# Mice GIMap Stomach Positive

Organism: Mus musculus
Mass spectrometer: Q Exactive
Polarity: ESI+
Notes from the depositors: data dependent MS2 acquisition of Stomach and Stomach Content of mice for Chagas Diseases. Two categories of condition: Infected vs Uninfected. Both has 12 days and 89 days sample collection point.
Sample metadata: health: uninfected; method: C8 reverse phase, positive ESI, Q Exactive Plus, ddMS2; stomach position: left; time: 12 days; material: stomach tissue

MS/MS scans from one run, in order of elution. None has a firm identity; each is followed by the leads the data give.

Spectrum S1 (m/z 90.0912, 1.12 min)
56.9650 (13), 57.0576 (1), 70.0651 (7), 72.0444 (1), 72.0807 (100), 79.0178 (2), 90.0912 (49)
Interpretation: [M+H]+ of C4H11NO; a weak lead is Dimethylethanolamine, CN(C)CCO or something close to it. Likely class: Organonitrogen compounds. (p = 0.51).
Assigned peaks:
  m/z 90.0912 C4H12NO+ precursor
  m/z 72.0807 C4H10N+ (loss of H2O)
Ranked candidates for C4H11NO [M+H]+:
  0.49 Dimethylethanolamine, CN(C)CCO
  0.51 something else

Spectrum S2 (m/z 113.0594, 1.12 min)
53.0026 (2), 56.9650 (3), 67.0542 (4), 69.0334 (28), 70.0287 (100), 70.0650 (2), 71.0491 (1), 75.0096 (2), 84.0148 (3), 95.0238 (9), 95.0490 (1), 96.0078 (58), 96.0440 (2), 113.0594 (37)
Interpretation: Likely formula C6H8O2 ([M+H]+, ion C6H9O2+).

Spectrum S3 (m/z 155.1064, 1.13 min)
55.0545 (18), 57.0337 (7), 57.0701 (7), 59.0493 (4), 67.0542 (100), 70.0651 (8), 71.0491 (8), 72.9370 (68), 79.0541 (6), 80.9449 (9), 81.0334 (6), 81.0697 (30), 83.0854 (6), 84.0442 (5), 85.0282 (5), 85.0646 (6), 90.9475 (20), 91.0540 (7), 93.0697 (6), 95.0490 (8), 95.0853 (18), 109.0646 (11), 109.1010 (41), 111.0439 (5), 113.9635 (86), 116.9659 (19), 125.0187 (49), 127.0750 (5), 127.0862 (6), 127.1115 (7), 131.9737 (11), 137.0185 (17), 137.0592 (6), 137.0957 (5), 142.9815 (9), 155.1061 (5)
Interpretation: Likely formula C9H14O2 ([M+H]+, ion C9H15O2+).

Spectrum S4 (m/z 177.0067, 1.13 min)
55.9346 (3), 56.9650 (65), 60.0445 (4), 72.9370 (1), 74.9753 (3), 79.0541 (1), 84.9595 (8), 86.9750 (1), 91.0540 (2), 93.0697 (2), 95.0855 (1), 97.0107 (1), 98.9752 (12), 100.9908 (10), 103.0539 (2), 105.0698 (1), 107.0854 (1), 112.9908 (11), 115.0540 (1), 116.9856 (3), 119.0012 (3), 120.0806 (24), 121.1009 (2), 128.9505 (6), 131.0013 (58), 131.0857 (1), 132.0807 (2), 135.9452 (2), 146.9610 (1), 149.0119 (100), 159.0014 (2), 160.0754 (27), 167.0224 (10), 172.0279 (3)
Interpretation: Probably not a sample metabolite as such: calcium adduct ion, CaC4H9O5+. (p = 0.95)

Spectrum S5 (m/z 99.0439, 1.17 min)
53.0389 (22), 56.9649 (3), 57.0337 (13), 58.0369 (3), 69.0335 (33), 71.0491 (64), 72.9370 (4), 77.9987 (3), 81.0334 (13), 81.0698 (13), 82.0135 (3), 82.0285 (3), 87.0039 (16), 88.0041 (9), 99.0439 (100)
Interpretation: Tentative composition C5H7O2+. Possibly formed in the source. (p = 0.64).
Assigned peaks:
  m/z 99.0439 C5H7O2+ precursor
  m/z 81.0334 C5H5O+ (loss of H2O)
  m/z 71.0491 C4H7O+ (loss of CO)
  m/z 69.0335 C4H5O+ (loss of CH2O)
  m/z 57.0337 C3H5O+ (loss of C2H2O)
  m/z 53.0389 C4H5+ (loss of CH2O2)

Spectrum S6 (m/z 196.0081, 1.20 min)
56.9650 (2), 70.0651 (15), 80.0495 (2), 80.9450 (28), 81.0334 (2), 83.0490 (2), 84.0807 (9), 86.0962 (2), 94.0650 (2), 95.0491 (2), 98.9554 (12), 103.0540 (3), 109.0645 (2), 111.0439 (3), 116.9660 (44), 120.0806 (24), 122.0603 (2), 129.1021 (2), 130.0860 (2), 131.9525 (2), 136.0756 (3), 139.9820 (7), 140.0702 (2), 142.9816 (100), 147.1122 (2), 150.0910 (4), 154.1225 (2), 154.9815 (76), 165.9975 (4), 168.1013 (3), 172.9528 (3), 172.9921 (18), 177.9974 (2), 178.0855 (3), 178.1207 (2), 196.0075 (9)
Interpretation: Likely metal adduct ion. (p = 0.66)

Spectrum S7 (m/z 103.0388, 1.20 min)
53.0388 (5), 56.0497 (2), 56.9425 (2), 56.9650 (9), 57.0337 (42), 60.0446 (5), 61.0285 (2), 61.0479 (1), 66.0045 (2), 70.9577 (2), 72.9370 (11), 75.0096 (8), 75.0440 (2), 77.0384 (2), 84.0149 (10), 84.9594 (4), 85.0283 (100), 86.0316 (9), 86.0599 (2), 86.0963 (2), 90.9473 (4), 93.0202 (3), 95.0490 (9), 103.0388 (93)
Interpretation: Tentative composition C4H7O3+. (p = 0.58).
Assigned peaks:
  m/z 103.0388 C4H7O3+ precursor
  m/z 85.0283 C4H5O2+ (loss of H2O)
  m/z 57.0337 C3H5O+ (loss of CH2O2)

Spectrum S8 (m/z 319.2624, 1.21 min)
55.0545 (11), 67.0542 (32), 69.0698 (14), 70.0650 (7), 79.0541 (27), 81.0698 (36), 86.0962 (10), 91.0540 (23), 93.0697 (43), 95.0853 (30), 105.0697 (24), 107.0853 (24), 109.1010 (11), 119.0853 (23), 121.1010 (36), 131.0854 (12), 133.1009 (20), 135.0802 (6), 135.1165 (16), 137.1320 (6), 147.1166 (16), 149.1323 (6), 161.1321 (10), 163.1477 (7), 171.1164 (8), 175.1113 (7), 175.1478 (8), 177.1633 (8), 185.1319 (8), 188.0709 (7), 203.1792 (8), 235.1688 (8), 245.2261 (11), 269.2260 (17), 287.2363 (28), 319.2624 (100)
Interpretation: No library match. No formula scored well. Precursor loses CH4O to 287.2363. Small ions: 163.1477 C12H19+, 161.1321 C12H17+, 149.1323 C11H17+, 147.1166 C11H15+, 137.1320 C10H17+, 135.1165 C10H15+, 135.0802 C9H11O+, 133.1009 C10H13+, 131.0854 C10H11+, 121.1010 C9H13+, 119.0853 C9H11+, 109.1010 C8H13+, 107.0853 C8H11+, 105.0697 C8H9+, 95.0853 C7H11+, 93.0697 C7H9+, 91.0540 C7H7+, 86.0962 C5H12N+, 81.0698 C6H9+, 79.0541 C6H7+, 70.0650 C4H8N+, 69.0698 C5H9+, 67.0542 C5H7+, 55.0545 C4H7+. Possible markers: 91.0540 (benzyl or tropylium), 86.0962 (leucine or isoleucine immonium), 70.0650 (proline immonium).

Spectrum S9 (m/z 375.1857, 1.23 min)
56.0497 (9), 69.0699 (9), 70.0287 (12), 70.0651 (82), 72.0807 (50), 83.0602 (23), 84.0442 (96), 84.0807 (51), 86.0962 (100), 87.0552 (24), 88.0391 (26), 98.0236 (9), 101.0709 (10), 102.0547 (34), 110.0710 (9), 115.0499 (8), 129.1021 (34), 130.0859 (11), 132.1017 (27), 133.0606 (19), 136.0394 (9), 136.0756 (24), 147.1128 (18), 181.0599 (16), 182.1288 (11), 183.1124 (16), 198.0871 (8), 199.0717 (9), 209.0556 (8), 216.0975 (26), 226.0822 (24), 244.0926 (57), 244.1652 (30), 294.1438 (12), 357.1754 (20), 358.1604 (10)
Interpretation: [M+H]+ of C15H26N4O7; a weak lead is Asn-Glu-Ile, CCC(C)C(NC(=O)C(CCC(=O)O)NC(=O)C(N)CC(N)=O)C(=O)O or something close to it. Likely class: Polypeptides. (p = 0.52).
Assigned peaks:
  m/z 358.1604 C15H24N3O7+ (loss of NH3)
  m/z 357.1754 C15H25N4O6+ (loss of H2O)
  m/z 294.1438 C14H20N3O4+ (loss of CH7NO3)
  m/z 244.1652 C11H22N3O3+
  m/z 244.0926 C9H14N3O5+
  m/z 226.0822 C9H12N3O4+
  m/z 216.0975 C8H14N3O4+
  m/z 199.0717 C8H11N2O4+
  m/z 198.0871 C8H12N3O3+
  m/z 183.1124 C9H15N2O2+
  m/z 182.1288 C9H16N3O+
  m/z 181.0599 C8H9N2O3+
  m/z 147.1128 C6H15N2O2+
  m/z 136.0756 C8H10NO+
  m/z 136.0394 C7H6NO2+
  m/z 133.0606 C4H9N2O3+
  m/z 132.1017 C6H14NO2+
  m/z 130.0859 C6H12NO2+
  m/z 129.1021 C6H13N2O+
  m/z 115.0499 C4H7N2O2+
  m/z 110.0710 C5H8N3+
  m/z 102.0547 C4H8NO2+
  m/z 101.0709 C4H9N2O+
  m/z 98.0236 C4H4NO2+
  m/z 88.0391 C3H6NO2+
  m/z 87.0552 C3H7N2O+
  m/z 86.0962 C5H12N+
  m/z 84.0807 C5H10N+
  m/z 84.0442 C4H6NO+
  m/z 83.0602 C4H7N2+
  m/z 72.0807 C4H10N+
  m/z 70.0651 C4H8N+
  m/z 70.0287 C3H4NO+
  m/z 69.0699 C5H9+
  m/z 56.0497 C3H6N+
Ranked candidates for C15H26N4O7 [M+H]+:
  0.34 Asn-Glu-Ile, CCC(C)C(NC(=O)C(CCC(=O)O)NC(=O)C(N)CC(N)=O)C(=O)O
  0.03 Asn-Glu-Leu, CC(C)CC(NC(=O)C(CCC(=O)O)NC(=O)C(N)CC(N)=O)C(=O)O
  0.63 something else

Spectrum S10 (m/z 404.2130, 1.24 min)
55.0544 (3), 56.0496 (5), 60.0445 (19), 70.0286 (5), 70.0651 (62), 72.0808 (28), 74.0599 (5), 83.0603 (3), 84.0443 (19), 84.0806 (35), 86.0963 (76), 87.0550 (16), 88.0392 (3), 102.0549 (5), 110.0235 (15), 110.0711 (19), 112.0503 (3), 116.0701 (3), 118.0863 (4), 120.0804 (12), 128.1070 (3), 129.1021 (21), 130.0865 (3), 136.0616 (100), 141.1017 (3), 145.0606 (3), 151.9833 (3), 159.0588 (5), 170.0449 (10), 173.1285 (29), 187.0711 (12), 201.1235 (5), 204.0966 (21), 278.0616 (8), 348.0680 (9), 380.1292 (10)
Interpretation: Likely formula C16H29N5O7 ([M+H]+, ion C16H30N5O7+). A better scan would help confirm this. (p = 0.90).
Assigned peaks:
  m/z 204.0966 C7H14N3O4+
  m/z 201.1235 C9H17N2O3+
  m/z 187.0711 C7H11N2O4+
  m/z 173.1285 C8H17N2O2+
  m/z 136.0616 C5H6N5+
  m/z 129.1021 C6H13N2O+
  m/z 120.0804 C8H10N+
  m/z 118.0863 C5H12NO2+
  m/z 110.0711 C5H8N3+
  m/z 110.0235 C5H4NO2+
  m/z 102.0549 C4H8NO2+
  m/z 87.0550 C3H7N2O+
  m/z 86.0963 C5H12N+
  m/z 84.0806 C5H10N+
  m/z 84.0443 C4H6NO+
  m/z 74.0599 C3H8NO+
  m/z 72.0808 C4H10N+
  m/z 70.0651 C4H8N+
  m/z 70.0286 C3H4NO+
  m/z 60.0445 C2H6NO+
  m/z 56.0496 C3H6N+
Ranked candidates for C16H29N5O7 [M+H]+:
  0.13 CC(NC(=O)C(NC(=O)CNC(=O)C(NC(=O)CN)C(C)C)C(C)O)C(=O)O (in silico)
  0.87 something else

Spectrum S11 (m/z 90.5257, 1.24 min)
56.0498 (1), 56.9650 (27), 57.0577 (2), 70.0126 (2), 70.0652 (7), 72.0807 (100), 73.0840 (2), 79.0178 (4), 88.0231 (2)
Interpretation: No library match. No formula scored well.

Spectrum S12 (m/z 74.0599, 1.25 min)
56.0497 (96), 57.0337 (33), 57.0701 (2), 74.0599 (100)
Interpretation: Ion formula C3H8NO+; adduct and structure open. Possibly formed in the source. (p = 1.00).
Assigned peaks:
  m/z 74.0599 C3H8NO+ precursor
  m/z 57.0337 C3H5O+ (loss of NH3)
  m/z 56.0497 C3H6N+ (loss of H2O)

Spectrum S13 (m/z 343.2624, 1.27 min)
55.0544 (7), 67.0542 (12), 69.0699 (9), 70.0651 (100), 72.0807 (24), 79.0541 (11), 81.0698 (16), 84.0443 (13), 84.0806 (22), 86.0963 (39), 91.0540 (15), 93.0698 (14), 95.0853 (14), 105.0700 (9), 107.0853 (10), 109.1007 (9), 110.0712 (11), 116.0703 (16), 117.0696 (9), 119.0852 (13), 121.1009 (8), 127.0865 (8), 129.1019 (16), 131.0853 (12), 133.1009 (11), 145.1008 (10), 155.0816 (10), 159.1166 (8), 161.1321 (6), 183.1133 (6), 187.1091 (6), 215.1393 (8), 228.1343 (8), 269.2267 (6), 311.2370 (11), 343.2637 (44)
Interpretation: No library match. No formula scored well. Precursor loses CH4O to 311.2370. Small ions: 161.1321 C12H17+, 159.1166 C12H15+, 145.1008 C11H13+, 133.1009 C10H13+, 131.0853 C10H11+, 129.1019 C6H13N2O+, 127.0865 C6H11N2O+, 121.1009 C9H13+, 119.0852 C9H11+, 117.0696 C9H9+, 116.0703 C5H10NO2+, 110.0712 C5H8N3+, 109.1007 C8H13+, 107.0853 C8H11+, 105.0700 C8H9+, 95.0853 C7H11+, 93.0698 C7H9+, 91.0540 C7H7+, 86.0963 C5H12N+, 84.0806 C5H10N+, 84.0443 C4H6NO+, 81.0698 C6H9+, 79.0541 C6H7+, 72.0807 C4H10N+, 70.0651 C4H8N+, 69.0699 C5H9+, 67.0542 C5H7+, 55.0544 C4H7+. Possible markers: 91.0540 (benzyl or tropylium), 86.0963 (leucine or isoleucine immonium), 84.0806 (lysine or pipecolate immonium).

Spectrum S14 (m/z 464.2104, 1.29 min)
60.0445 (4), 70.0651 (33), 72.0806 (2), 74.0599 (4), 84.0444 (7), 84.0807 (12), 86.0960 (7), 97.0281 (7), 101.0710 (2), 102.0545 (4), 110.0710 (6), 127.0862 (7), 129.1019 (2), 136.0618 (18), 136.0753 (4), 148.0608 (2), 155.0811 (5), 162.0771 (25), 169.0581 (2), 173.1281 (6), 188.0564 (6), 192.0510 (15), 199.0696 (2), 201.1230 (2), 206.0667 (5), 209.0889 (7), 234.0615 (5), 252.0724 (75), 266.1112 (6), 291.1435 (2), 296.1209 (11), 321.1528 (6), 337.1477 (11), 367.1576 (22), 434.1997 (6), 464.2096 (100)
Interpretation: Likely formula C19H31N5O7 ([M+Na]+, ion C19H31N5NaO7+). Likely class: Polypeptides. A better scan would help confirm this. (p = 0.83).
Assigned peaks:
  m/z 464.2096 C19H31N5NaO7+ precursor
  m/z 434.1997 C18H29N5NaO6+ (loss of CH2O)
  m/z 367.1576 C14H24N4NaO6+ (loss of C5H7NO)
  m/z 337.1477 C13H22N4NaO5+
  m/z 321.1528 C13H22N4NaO4+
  m/z 296.1209 C11H19N3NaO5+
  m/z 266.1112 C10H17N3NaO4+
  m/z 252.0724 C9H10N5O4+
  m/z 234.0615 C9H8N5O3+
  m/z 209.0889 C8H14N2NaO3+
  m/z 206.0667 C8H8N5O2+
  m/z 192.0510 C7H6N5O2+
  m/z 188.0564 C8H6N5O+
  m/z 173.1281 C8H17N2O2+
  m/z 162.0771 C7H8N5+
  m/z 155.0811 C7H11N2O2+
  m/z 136.0753 C8H10NO+
  m/z 136.0618 C5H6N5+
  m/z 127.0862 C6H11N2O+
  m/z 110.0710 C5H8N3+
  m/z 102.0545 C4H8NO2+
  m/z 97.0281 C5H5O2+
  m/z 86.0960 C5H12N+
  m/z 84.0807 C5H10N+
  m/z 84.0444 C4H6NO+
  m/z 74.0599 C3H8NO+
  m/z 70.0651 C4H8N+
  m/z 60.0445 C2H6NO+
Ranked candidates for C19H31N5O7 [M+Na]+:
  0.17 CC(NC(=O)C1CCCN1C(=O)C(C)NC(=O)C(N)CO)C(=O)N1CCCC1C(=O)O (in silico)
  0.83 something else

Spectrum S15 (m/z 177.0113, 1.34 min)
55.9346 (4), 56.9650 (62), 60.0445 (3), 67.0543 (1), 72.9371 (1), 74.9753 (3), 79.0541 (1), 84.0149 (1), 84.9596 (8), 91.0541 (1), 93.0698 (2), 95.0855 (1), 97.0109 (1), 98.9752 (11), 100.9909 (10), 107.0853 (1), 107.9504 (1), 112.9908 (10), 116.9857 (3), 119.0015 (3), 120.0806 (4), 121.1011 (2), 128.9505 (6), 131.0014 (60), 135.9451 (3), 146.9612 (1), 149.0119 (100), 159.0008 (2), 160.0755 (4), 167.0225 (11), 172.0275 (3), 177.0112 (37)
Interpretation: Tentative composition C8H5N2OS+. Possibly formed in the source. Much of the strong signal is not assigned to this ion.

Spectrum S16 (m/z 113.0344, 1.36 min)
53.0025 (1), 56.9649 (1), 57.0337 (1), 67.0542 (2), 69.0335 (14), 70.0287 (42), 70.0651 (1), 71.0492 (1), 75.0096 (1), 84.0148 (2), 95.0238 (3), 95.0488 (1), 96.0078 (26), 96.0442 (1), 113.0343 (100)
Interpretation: [M+H]+ of C4H4N2O2; a weak lead is Uracil, O=c1cc[nH]c(=O)[nH]1 or something close to it. Likely class: Diazines. (p = 0.58).
Assigned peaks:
  m/z 113.0343 C4H5N2O2+ precursor
  m/z 96.0078 C4H2NO2+ (loss of NH3)
  m/z 95.0238 C4H3N2O+ (loss of H2O)
  m/z 70.0287 C3H4NO+ (loss of HNCO)
Ranked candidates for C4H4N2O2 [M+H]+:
  0.40 Uracil, O=c1cc[nH]c(=O)[nH]1
  0.60 something else
